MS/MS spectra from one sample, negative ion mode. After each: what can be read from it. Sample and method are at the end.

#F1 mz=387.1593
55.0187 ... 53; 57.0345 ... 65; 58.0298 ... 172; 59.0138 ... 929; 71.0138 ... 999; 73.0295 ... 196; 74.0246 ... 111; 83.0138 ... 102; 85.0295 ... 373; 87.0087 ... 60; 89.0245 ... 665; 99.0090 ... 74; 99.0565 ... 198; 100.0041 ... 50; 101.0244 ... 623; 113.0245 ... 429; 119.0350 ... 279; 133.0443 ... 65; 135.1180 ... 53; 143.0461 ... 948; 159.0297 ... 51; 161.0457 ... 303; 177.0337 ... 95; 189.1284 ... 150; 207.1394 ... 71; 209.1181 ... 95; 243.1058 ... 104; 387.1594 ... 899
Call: Fragments with one fitting formula: 161.0457 C6H9O5-, 143.0461 C5H7N2O3-, 135.1180 C10H15-, 119.0350 C4H7O4-, 113.0245 C5H5O3-, 101.0244 C4H5O3-, 99.0565 C4H7N2O-, 99.0090 C4H3O3-, 89.0245 C3H5O3-, 87.0087 C3H3O3-, 85.0295 C4H5O2-, 83.0138 C4H3O2-, 74.0246 C2H4NO2-, 73.0295 C3H5O2-, 71.0138 C3H3O2-, 59.0138 C2H3O2-, 58.0298 C2H4NO-, 57.0345 C3H5O-, 55.0187 C3H3O-. Possible markers: 161.0457 (hexose fragment), 113.0245 (hexuronic acid or hexose fragment), 89.0245 (lactate). Candidate ion formulas, none certain: C17H27N2O6S- (score 0.33, explains 91%). Energy setting: 27.5.

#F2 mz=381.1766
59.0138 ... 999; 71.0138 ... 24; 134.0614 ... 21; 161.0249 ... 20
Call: Ion C16H29O10-, likely [M+CH3COO]- of C14H26O8; structure open. Confidence 0.72. Energy setting: 27.5.
Peaks:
- 59.0138 C2H3O2-

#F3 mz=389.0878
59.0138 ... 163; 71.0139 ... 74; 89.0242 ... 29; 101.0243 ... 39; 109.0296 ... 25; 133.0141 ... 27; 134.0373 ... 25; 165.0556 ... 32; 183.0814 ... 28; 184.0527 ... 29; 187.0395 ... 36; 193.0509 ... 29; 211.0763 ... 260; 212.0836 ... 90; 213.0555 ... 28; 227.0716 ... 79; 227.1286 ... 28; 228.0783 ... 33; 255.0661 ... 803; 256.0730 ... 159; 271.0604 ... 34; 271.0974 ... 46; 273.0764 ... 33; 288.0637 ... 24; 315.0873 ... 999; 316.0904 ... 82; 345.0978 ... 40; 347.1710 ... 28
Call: Ion C19H17O9-, likely [M-H]- of C19H18O9; structure open. Confidence 0.86. Energy setting: 27.5.
Peaks:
- 59.0138 C2H3O2-
- 71.0139 C3H3O2-
- 211.0763 C14H11O2- (loss of C5H6O7)
- 227.0716 C14H11O3- (loss of C5H6O6)
- 255.0661 C15H11O4- (loss of C4H6O5)
- 271.0974 C16H15O4- (loss of C3H2O5)
- 315.0873 C17H15O6- (loss of C2H2O3)
- 345.0978 C18H17O7- (loss of CO2)

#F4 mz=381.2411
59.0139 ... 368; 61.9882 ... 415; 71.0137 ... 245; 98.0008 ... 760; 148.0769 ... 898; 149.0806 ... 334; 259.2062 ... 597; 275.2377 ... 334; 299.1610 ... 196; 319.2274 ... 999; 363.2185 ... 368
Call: Fragments with one fitting formula: 71.0137 C3H3O2-, 59.0139 C2H3O2-. Energy setting: 27.5.

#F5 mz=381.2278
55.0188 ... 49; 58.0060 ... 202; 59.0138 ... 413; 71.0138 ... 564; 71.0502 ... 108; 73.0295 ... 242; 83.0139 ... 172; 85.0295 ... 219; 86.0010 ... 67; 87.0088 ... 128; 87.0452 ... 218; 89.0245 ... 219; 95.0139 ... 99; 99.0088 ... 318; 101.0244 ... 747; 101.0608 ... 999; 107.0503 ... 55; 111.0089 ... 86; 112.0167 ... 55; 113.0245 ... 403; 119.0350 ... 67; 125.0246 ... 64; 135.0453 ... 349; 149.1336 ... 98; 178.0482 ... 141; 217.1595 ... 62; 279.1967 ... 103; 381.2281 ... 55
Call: Candidate ion formulas, none certain: C21H33O6- (score 0.88, explains 100%). If right, neutral C21H34O6, [M-H]-. If C21H33O6-: fragment formulas: 279.1967 C17H27O3-, 217.1595 C15H21O-, 149.1336 C11H17-, 135.0453 C8H7O2-, 125.0246 C6H5O3-, 119.0350 C4H7O4-, 113.0245 C5H5O3-, 111.0089 C5H3O3-, 107.0503 C7H7O-, 101.0608 C5H9O2-, 101.0244 C4H5O3-, 99.0088 C4H3O3-, 95.0139 C5H3O2-, 89.0245 C3H5O3-, 87.0452 C4H7O2-, 87.0088 C3H3O3-, 85.0295 C4H5O2-, 83.0139 C4H3O2-, 73.0295 C3H5O2-, 71.0502 C4H7O-, 71.0138 C3H3O2-, 59.0138 C2H3O2-, 55.0188 C3H3O-. Energy setting: 27.5.

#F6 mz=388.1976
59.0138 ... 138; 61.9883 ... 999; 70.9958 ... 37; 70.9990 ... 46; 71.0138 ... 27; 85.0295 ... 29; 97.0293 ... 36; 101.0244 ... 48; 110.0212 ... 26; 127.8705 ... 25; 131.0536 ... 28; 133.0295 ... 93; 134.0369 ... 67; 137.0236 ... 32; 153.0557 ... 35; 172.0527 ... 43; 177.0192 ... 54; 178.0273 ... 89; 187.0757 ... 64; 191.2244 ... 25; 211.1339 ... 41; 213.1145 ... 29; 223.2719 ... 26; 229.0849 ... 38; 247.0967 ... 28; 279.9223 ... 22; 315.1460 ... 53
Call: Tentative composition C18H30NO8-. Confidence 0.53. Energy setting: 27.5.
Peaks:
- 59.0138 C2H3O2-
- 101.0244 C4H5O3-
- 133.0295 C8H5O2-
- 177.0192 C9H5O4-
- 211.1339 C12H19O3- (loss of C6H11NO5)
- 315.1460 C15H23O7- (loss of C3H7NO)

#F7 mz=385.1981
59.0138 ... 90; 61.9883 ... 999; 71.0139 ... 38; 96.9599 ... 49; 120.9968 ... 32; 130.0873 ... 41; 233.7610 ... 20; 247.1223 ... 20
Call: Tentative composition C18H29N2O7-. Confidence 0.53. Energy setting: 27.5.
Peaks:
- 59.0138 C2H3O2-
- 130.0873 C6H12NO2-

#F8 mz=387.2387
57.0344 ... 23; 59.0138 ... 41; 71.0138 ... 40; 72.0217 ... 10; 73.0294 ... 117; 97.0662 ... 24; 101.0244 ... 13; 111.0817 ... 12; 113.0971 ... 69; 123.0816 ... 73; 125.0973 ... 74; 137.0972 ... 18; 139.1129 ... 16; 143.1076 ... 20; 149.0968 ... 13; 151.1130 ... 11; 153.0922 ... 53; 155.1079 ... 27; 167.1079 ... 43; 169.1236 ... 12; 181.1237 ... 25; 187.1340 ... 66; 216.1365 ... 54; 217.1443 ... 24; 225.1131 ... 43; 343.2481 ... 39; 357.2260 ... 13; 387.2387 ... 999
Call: Ion C20H35O7-, likely [M-H]- of C20H36O7; structure open. Confidence 0.84. Energy setting: 27.5.
Peaks:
- 57.0344 C3H5O-
- 59.0138 C2H3O2-
- 71.0138 C3H3O2-
- 73.0294 C3H5O2-
- 97.0662 C6H9O-
- 101.0244 C4H5O3-
- 111.0817 C7H11O-
- 113.0971 C7H13O-
- 123.0816 C8H11O-
- 125.0973 C8H13O-
- 137.0972 C9H13O-
- 139.1129 C9H15O-
- 143.1076 C8H15O2-
- 149.0968 C10H13O-
- 151.1130 C10H15O-
- 153.0922 C9H13O2-
- 155.1079 C9H15O2-
- 167.1079 C10H15O2-
- 169.1236 C10H17O2-
- 181.1237 C11H17O2-
- 187.1340 C10H19O3-
- 217.1443 C11H21O4- (loss of C9H14O3)
- 225.1131 C12H17O4- (loss of C8H18O3)
- 387.2387 C20H35O7- (precursor)

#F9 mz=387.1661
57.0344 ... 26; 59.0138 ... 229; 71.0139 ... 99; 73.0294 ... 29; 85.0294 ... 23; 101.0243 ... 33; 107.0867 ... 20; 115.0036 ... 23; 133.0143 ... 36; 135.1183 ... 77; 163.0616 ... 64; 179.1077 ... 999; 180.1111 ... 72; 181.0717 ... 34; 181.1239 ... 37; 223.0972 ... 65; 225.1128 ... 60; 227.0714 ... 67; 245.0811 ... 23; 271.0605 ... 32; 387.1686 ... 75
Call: Ion C18H27O9-, likely [M-H]- of C18H28O9; structure open. Confidence 0.84. Energy setting: 27.5.
Peaks:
- 59.0138 C2H3O2-
- 71.0139 C3H3O2-
- 135.1183 C10H15-
- 163.0616 C6H11O5-
- 179.1077 C11H15O2-
- 223.0972 C12H15O4- (loss of C6H12O5)
- 225.1128 C12H17O4- (loss of C6H10O5)
- 387.1686 C18H27O9- (precursor)

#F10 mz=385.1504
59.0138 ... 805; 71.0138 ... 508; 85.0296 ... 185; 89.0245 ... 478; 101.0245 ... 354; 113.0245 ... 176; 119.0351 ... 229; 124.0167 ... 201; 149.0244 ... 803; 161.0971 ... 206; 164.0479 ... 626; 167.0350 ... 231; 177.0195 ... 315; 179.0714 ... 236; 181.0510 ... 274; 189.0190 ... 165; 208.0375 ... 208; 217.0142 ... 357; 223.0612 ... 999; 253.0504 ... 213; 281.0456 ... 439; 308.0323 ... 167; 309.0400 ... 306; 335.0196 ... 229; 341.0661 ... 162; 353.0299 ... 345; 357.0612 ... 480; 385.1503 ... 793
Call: Ion C18H25O9-, likely [M-H]- of C18H26O9; structure open. Confidence 0.76. Energy setting: 27.5.
Peaks:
- 59.0138 C2H3O2-
- 71.0138 C3H3O2-
- 85.0296 C4H5O2-
- 89.0245 C3H5O3-
- 101.0245 C4H5O3-
- 113.0245 C5H5O3-
- 119.0351 C4H7O4-
- 124.0167 C6H4O3-•
- 149.0244 C8H5O3-
- 161.0971 C11H13O-
- 164.0479 C9H8O3-•
- 167.0350 C8H7O4-
- 177.0195 C9H5O4-
- 179.0714 C10H11O3-
- 181.0510 C9H9O4-
- 208.0375 C10H8O5-•
- 223.0612 C11H11O5- (loss of C7H14O4)
- 253.0504 C15H9O4- (loss of C3H16O5)
- 385.1503 C18H25O9- (precursor)

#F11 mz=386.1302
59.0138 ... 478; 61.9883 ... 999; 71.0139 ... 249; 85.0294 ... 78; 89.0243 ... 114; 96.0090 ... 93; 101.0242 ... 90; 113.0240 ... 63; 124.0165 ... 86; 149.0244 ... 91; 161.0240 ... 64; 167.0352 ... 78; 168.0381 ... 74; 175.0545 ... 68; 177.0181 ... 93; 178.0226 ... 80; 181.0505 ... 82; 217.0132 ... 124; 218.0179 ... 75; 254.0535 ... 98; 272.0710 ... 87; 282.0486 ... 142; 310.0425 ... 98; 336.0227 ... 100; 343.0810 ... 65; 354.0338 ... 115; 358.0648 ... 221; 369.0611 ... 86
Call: Tentative composition C13H24NO12-. Confidence 0.68. Energy setting: 27.5.
Peaks:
- 59.0138 C2H3O2-
- 71.0139 C3H3O2-
- 85.0294 C4H5O2-
- 89.0243 C3H5O3-
- 96.0090 C4H2NO2-
- 101.0242 C4H5O3-
- 113.0240 C5H5O3-
- 149.0244 C8H5O3-
- 161.0240 C9H5O3-
- 167.0352 C8H7O4-
- 181.0505 C9H9O4-

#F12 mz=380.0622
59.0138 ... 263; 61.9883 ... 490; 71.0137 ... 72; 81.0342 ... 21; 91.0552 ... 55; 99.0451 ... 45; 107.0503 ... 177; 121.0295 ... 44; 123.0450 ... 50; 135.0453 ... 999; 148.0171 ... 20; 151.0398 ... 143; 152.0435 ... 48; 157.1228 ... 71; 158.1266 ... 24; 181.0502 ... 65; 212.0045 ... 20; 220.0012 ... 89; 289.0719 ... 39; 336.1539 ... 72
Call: Fragments with one fitting formula: 107.0503 C7H7O-, 91.0552 C7H7-, 71.0137 C3H3O2-, 59.0138 C2H3O2-. Energy setting: 27.5.

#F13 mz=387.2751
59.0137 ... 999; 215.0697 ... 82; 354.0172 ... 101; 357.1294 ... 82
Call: Ion C21H39O6-, likely [M-H]- of C21H40O6; structure open. Confidence 0.79. Energy setting: 27.5.
Peaks:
- 59.0137 C2H3O2-

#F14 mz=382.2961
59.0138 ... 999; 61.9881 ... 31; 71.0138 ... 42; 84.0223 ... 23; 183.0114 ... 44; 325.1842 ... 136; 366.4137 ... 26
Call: Tentative composition C22H40NO4-. Confidence 0.69. Energy setting: 27.5.
Peaks:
- 59.0138 C2H3O2-
- 71.0138 C3H3O2-
Possible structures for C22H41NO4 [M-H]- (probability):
- [(E,2S,3R)-2-acetamido-3-hydroxyoctadec-4-enyl] acetate, CCCCCCCCCCCCCC=CC(O)C(COC(C)=O)NC(C)=O 0.13
- none of these 0.87

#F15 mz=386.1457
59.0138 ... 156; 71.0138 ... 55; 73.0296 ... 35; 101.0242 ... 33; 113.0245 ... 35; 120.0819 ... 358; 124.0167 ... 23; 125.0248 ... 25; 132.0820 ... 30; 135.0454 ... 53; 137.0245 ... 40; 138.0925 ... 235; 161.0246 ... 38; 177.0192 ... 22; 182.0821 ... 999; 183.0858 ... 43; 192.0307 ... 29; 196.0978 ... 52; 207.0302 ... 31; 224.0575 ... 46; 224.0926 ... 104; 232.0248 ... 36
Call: Tentative composition C17H24NO9-. Confidence 0.89. Energy setting: 27.5.
Peaks:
- 59.0138 C2H3O2-
- 71.0138 C3H3O2-
- 120.0819 C8H10N-
- 135.0454 C8H7O2-
- 137.0245 C7H5O3-
- 138.0925 C8H12NO-
- 182.0821 C9H12NO3-
- 196.0978 C10H14NO3- (loss of C7H10O6)
- 224.0575 C10H10NO5- (loss of C7H14O4)
- 224.0926 C11H14NO4- (loss of C6H10O5)

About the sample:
Source given for the study: Adiantum capillus-veneris
Acquired on: Q Exactive
Project: Reference metabolome of Adiantum capillus-veneris, several tissues, redundant spectra removed
